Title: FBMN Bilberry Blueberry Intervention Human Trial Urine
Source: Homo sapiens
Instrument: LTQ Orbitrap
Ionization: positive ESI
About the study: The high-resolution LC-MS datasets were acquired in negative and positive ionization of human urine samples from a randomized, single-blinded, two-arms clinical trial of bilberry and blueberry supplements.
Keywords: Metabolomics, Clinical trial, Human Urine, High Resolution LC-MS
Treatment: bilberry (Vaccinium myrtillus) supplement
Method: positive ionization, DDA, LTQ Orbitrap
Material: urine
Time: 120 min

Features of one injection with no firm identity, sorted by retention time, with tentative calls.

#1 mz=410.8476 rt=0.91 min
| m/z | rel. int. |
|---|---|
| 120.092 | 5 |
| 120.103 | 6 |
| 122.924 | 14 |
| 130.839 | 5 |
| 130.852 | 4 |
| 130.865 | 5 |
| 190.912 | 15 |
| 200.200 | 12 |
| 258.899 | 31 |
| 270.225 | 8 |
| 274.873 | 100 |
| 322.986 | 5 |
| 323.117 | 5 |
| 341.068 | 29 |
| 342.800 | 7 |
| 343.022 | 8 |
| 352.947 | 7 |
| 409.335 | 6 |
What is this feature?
Reads as inorganic or metal-containing ion.

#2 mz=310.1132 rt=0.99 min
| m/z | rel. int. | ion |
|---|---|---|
| 130.831 | 14 |  |
| 130.896 | 6 |  |
| 130.901 | 6 |  |
| 134.034 | 5 |  |
| 135.047 | 5 |  |
| 137.090 | 5 |  |
| 143.014 | 9 |  |
| 170.966 | 4 |  |
| 174.885 | 12 |  |
| 200.203 | 16 |  |
| 212.040 | 5 | C5H10NO8+ |
| 212.842 | 16 |  |
| 274.092 | 83 | C11H16NO7+ |
| 292.102 | 100 | C11H18NO8+ |
Best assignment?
[M+H]+ of C11H19NO9; a weak lead is N-acetylneuraminate, CC(=O)NC1C(O)CC(O)(C(=O)O)OC1C(O)C(O)CO or something close to it. Class: Organooxygen compounds.
Candidates for C11H19NO9 [M+H]+, with the chance of each: N-acetylneuraminate, CC(=O)NC1C(O)CC(O)(C(=O)O)OC1C(O)C(O)CO (39%) | Aceneuramic acid, CC(=O)NC(C(O)CC(=O)C(=O)O)C(O)C(O)C(O)CO (13%) | CC(=O)NC(C(O)C(O)CO)C1OC(O)(C(=O)O)CC1O (9%) | other (39%)

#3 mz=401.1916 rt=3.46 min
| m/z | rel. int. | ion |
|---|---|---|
| 143.015 | 7 |  |
| 168.081 | 6 | C12H10N+ |
| 194.981 | 8 |  |
| 194.998 | 8 |  |
| 195.037 | 14 |  |
| 195.065 | 7 | C10H11O4+ |
| 195.097 | 7 | C6H15N2O5+ |
| 195.111 | 10 | C10H15N2O2+ |
| 195.135 | 8 |  |
| 195.157 | 10 |  |
| 195.236 | 6 |  |
| 200.210 | 13 |  |
| 270.222 | 5 |  |
| 270.262 | 8 |  |
| 281.267 | 6 |  |
| 341.142 | 37 |  |
| 343.019 | 11 |  |
| 356.133 | 100 | C16H22NO8+ |
Identity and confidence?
Ion formula probably C18H29N2O8+.

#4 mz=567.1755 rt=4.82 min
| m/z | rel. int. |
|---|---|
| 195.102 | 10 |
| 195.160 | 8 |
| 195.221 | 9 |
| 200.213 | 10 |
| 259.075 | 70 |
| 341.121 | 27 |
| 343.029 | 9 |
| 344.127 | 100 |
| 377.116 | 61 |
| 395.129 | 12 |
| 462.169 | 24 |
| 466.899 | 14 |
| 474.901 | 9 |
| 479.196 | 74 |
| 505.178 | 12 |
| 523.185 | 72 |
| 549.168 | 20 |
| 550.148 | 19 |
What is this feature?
Candidate ion formulas, none certain: C24H31N4O10S+ 0.25. Precursor loses NH3 to 550.148, CO2 to 523.185.
